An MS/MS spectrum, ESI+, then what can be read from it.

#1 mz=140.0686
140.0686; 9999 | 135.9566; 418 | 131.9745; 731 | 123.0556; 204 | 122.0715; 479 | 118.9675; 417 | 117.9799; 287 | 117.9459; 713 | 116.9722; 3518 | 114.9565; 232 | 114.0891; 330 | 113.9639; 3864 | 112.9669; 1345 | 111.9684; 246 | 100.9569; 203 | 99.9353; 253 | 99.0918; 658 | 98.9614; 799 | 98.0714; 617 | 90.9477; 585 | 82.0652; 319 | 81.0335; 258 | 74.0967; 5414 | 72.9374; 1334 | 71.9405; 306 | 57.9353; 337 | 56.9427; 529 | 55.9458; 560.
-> Fragments with one fitting formula: 98.0714 C4H8N3+. Formula: undetermined. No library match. Observed at 6.5 min.

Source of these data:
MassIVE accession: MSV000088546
